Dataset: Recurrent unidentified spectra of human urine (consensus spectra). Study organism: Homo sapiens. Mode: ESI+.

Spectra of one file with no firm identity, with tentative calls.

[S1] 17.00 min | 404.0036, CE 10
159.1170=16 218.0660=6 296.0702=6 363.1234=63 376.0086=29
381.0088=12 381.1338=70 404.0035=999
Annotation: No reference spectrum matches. No formula scored well. Mass differences fit CO to 376.0086. By mass alone: 159.1170 C12H15+.

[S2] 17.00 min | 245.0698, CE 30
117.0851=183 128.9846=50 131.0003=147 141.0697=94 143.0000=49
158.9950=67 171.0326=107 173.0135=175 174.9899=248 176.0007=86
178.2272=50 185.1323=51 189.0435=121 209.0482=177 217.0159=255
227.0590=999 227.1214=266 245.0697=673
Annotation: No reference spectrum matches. No formula scored well. Mass differences fit H2O to 227.0590, 2 H2O to 209.0482. By mass alone: 141.0697 C11H9+.

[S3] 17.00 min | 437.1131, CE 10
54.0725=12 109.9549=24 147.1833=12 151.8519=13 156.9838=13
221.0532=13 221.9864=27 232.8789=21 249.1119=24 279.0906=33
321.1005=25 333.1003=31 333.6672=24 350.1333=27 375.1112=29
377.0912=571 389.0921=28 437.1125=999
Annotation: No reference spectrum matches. Candidate ion formulas, none certain: C18H21N4O7S+ (score 0.58, explains 66%). If right, neutral C18H20N4O7S, [M+H]+. Assuming C18H21N4O7S+: fragments: 389.0921 C17H17N4O5S+, 377.0912 C16H17N4O5S+, 249.1119 C14H17O4+. Mass differences fit C2H4O2 to 377.0912.

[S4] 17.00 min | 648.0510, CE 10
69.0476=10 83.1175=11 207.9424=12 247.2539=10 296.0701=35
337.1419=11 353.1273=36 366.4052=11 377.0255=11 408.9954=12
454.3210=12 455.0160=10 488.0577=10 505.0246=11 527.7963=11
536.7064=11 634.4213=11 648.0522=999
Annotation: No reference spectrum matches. Candidate ion formulas, none certain: C15H28N3O19P2S+ (score 0.26, explains 54%).

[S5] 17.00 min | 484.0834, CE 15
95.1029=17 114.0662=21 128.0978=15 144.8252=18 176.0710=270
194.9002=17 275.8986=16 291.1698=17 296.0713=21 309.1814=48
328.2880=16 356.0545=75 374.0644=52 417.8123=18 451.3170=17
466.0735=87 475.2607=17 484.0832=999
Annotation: [M+H]+ of C21H22ClNO8S; a weak lead is O=C(O)C1OC(OC(=O)C(c2ccccc2Cl)N2CCc3sccc3C2)C(O)C(O)C1O or something close to it. This scan alone may not settle the call. Estimated probability 0.68.
Peaks:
  m/z 484.0832 precursor
  m/z 466.0735 C21H21ClNO7S+ (H2O lost)
  m/z 374.0644 C15H17ClNO8+
  m/z 356.0545 C15H15ClNO7+
  m/z 176.0710 C10H10NO2+
Chance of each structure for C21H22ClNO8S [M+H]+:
  O=C(O)C1OC(OC(=O)C(c2ccccc2Cl)N2CCc3sccc3C2)C(O)C(O)C1O 0.68
  none of these 0.32

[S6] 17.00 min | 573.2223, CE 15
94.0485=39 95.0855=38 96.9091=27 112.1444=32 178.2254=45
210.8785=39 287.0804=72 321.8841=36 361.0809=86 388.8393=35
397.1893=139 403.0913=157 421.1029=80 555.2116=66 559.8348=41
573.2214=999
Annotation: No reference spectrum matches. Candidate ion formulas, none certain: C30H34N2NaO8+ (score 0.17, explains 57%). Mass differences fit H2O to 555.2116, C6H8O6 to 397.1893. By mass alone: 95.0855 C7H11+.

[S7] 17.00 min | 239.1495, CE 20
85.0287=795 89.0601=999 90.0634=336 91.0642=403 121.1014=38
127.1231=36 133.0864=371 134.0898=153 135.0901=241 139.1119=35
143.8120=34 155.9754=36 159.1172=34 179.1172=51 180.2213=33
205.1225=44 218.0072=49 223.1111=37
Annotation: [M+H]+ of C10H22O6; a weak lead is pentaethylene glycol, OCCOCCOCCOCCOCCO or something close to it. This scan alone may not settle the call. Estimated probability 0.52.
Peaks:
  m/z 133.0864 C6H13O3+
  m/z 89.0601 C4H9O2+
  m/z 85.0287 C4H5O2+
Chance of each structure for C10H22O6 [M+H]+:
  pentaethylene glycol, OCCOCCOCCOCCOCCO 0.39
  none of these 0.61

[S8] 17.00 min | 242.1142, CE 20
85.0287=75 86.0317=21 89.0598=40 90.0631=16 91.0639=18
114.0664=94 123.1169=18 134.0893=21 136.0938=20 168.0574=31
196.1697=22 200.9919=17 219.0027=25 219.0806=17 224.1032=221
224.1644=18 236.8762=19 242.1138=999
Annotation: Best ion formula, uncertain: C10H16N3O4+. This ion alone may not settle the call. Estimated probability 0.74.
Peaks:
  m/z 242.1138 precursor
  m/z 224.1032 C10H14N3O3+ (H2O lost)
  m/z 123.1169 C9H15+
  m/z 114.0664 C4H8N3O+
  m/z 89.0598 C4H9O2+
  m/z 85.0287 C4H5O2+

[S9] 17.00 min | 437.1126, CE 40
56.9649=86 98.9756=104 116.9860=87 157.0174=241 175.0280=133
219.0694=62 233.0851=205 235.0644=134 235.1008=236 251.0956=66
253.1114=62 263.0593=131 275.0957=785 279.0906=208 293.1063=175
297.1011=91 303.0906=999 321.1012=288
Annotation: Reads as calcium adduct ion (CaC16H28NO8Cl+). Estimated probability 0.51.

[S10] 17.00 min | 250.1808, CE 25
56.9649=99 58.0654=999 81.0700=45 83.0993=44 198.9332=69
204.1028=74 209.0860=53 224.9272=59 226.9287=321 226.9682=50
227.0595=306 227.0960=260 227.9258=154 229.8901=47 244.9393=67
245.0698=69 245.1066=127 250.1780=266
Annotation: [M+H]+ of C15H23NO2; best candidate, uncertain: N,O-Desmethyltramadol, CN(C)CC1CCCCC1(O)c1cccc(O)c1.

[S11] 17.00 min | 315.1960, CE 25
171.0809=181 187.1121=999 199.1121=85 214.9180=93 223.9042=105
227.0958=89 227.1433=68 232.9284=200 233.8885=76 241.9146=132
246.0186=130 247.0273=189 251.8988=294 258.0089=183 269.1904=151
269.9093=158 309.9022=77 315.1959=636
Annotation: Likely formula C20H26O3 ([M+H]+, ion C20H27O3+).

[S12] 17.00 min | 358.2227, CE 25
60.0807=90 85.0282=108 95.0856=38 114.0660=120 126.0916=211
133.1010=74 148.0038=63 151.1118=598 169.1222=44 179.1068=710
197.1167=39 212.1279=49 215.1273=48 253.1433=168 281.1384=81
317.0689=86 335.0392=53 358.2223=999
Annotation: Probably CAR 11:2;O2, C18H31NO6, as [M+H]+. Estimated probability 0.73.
Peaks:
  m/z 358.2223 precursor
  m/z 281.1384 C15H21O5+ (C3H11NO lost)
  m/z 253.1433 C14H21O4+
  m/z 215.1273 C11H19O4+
  m/z 212.1279 C11H18NO3+
  m/z 197.1167 C11H17O3+
  m/z 179.1068 C11H15O2+
  m/z 169.1222 C10H17O2+
  m/z 151.1118 C10H15O+
  m/z 133.1010 C10H13+
  m/z 126.0916 C7H12NO+
  m/z 95.0856 C7H11+
  m/z 85.0282 C4H5O2+
  m/z 60.0807 C3H10N+

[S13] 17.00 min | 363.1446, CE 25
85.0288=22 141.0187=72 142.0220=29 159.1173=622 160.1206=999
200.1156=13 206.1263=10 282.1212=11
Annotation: The ion is C19H23O7+. May be an in-source fragment. Much of the strong signal is not assigned to this ion.

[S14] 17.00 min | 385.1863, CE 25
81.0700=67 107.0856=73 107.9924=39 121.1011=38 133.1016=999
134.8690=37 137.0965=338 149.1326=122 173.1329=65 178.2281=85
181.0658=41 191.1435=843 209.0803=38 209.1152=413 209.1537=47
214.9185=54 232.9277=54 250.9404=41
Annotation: Likely formula C19H28O8 ([M+H]+, ion C19H29O8+). Class: Fatty Acyls. Estimated probability 0.89.
Peaks:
  m/z 209.1537 C13H21O2+
  m/z 191.1435 C13H19O+
  m/z 181.0658 C13H9O+
  m/z 173.1329 C13H17+
  m/z 149.1326 C11H17+
  m/z 137.0965 C9H13O+
  m/z 133.1016 C10H13+
  m/z 107.0856 C8H11+
  m/z 81.0700 C6H9+
Chance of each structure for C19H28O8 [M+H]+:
  CC1=CC(=O)CC(C)(C)C1C=CC(C)OC1OC(C(=O)O)C(O)C(O)C1O (in silico) 0.13
  none of these 0.87

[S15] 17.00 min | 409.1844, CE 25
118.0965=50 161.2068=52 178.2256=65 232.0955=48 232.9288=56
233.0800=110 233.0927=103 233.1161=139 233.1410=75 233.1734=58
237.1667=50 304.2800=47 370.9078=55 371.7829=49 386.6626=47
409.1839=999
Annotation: Best ion formula, uncertain: C16H34KO9+. This ion alone may not settle the call.

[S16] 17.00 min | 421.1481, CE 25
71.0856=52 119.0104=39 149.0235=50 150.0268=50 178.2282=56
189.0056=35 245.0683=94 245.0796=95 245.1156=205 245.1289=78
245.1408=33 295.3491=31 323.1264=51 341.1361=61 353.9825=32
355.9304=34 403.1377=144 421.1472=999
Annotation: Best ion formula, uncertain: C19H26NaO9+. This scan alone may not settle the call. Estimated probability 0.84.
Peaks:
  m/z 421.1472 precursor
  m/z 403.1377 C19H24NaO8+ (H2O lost)
  m/z 341.1361 C18H22NaO5+ (CH4O4 lost)
  m/z 245.1156 C13H18NaO3+
  m/z 245.0796 C12H14NaO4+
  m/z 149.0235 C8H5O3+
  m/z 119.0104 C5H4NaO2+
  m/z 71.0856 C5H11+

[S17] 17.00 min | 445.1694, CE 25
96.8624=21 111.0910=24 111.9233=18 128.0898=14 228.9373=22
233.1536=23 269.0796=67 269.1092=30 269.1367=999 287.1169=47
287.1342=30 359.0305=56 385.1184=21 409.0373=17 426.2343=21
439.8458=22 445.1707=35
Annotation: Best ion formula, uncertain: C18H30NaO11+. Estimated probability 0.57.
Peaks:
  m/z 445.1707 precursor
  m/z 269.1367 C12H22NaO5+

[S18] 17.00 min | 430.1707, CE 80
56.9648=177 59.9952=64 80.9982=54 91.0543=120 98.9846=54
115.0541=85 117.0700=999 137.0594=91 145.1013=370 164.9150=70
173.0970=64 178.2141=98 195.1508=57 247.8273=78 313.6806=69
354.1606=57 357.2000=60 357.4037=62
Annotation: Likely formula C19H24O10 ([M+NH4]+, ion C19H28NO10+). This scan alone may not settle the call. Estimated probability 0.92.
Peaks:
  m/z 173.0970 C12H13O+
  m/z 145.1013 C11H13+
  m/z 137.0594 C8H9O2+
  m/z 117.0700 C9H9+
  m/z 115.0541 C9H7+
  m/z 91.0543 C7H7+
  m/z 80.9982 C4HO2+

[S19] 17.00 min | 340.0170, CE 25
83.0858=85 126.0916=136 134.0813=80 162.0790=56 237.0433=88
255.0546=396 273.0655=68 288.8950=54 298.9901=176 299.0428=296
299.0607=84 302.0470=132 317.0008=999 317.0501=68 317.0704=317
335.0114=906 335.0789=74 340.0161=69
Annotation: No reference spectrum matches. No formula scored well. By mass alone: 134.0813 C5H12NO3+, 126.0916 C7H12NO+, 83.0858 C6H11+.

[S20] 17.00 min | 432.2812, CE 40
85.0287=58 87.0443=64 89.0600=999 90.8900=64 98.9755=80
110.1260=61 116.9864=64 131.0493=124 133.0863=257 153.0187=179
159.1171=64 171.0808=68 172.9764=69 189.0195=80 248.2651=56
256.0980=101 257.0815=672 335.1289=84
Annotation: Likely Nonaethylene glycol, OCCOCCOCCOCCOCCOCCOCCOCCOCCO (C18H38O10, [M+NH4]+). This scan alone may not settle the call. Estimated probability 0.81.
Peaks:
  m/z 171.0808 C12H11O+
  m/z 159.1171 C12H15+
  m/z 153.0187 C7H5O4+
  m/z 133.0863 C6H13O3+ (piece *CCOCCOCCO)
  m/z 131.0493 C9H7O+
  m/z 89.0600 C4H9O2+ (piece *CCOCCO)
  m/z 87.0443 C4H7O2+
  m/z 85.0287 C4H5O2+
Chance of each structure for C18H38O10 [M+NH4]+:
  Nonaethylene glycol, OCCOCCOCCOCCOCCOCCOCCOCCOCCO 0.81
  none of these 0.19

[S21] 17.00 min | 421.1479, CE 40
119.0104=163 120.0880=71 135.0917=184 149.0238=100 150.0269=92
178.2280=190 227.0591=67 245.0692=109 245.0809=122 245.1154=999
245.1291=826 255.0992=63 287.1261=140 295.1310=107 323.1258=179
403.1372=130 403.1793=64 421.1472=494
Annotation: Best ion formula, uncertain: C19H26NaO9+. Estimated probability 0.60.
Peaks:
  m/z 421.1472 precursor
  m/z 403.1372 C19H24NaO8+ (H2O lost)
  m/z 295.1310 C17H20NaO3+
  m/z 287.1261 C15H20NaO4+
  m/z 255.0992 C14H16NaO3+
  m/z 245.1154 C13H18NaO3+
  m/z 245.0809 C14H13O4+
  m/z 149.0238 C8H5O3+
  m/z 119.0104 C5H4NaO2+

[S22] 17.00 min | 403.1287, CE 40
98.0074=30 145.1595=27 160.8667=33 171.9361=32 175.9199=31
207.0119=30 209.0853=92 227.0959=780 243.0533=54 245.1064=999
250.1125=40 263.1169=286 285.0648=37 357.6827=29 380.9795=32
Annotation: Likely metal adduct ion. Estimated probability 0.56.

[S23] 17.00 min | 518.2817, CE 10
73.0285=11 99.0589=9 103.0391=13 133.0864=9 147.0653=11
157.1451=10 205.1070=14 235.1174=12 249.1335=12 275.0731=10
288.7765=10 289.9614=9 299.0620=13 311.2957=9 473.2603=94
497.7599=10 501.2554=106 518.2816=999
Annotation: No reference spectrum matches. Candidate ion formulas, none certain: C21H44NO13+ (score 0.72, explains 64%). If right, neutral C21H40O13, [M+NH4]+. Assuming C21H44NO13+: peaks explained: 501.2554 C21H41O13+, 473.2603 C20H41O12+, 249.1335 C11H21O6+, 235.1174 C10H19O6+, 205.1070 C9H17O5+, 147.0653 C6H11O4+, 133.0864 C6H13O3+, 103.0391 C4H7O3+, 73.0285 C3H5O2+. Mass differences fit NH3 to 501.2554, CH3NO to 473.2603.

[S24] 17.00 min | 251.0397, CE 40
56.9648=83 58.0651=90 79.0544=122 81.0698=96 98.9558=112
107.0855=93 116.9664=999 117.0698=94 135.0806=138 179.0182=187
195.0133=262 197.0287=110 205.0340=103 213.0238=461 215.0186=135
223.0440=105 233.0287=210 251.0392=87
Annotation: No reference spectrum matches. No formula scored well. Mass differences fit H2O to 233.0287, CO to 223.0440, 2 H2O to 215.0186, CH2O2 to 205.0340.

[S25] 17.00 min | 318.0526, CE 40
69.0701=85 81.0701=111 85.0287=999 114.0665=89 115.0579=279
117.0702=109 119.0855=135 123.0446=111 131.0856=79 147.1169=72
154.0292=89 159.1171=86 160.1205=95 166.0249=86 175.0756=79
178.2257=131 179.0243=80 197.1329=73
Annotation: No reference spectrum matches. No formula scored well. By mass alone: 166.0249 C6H4N3O3+, 131.0856 C10H11+, 123.0446 C7H7O2+, 117.0702 C9H9+, 114.0665 C4H8N3O+, 85.0287 C4H5O2+, 81.0701 C6H9+, 69.0701 C5H9+.
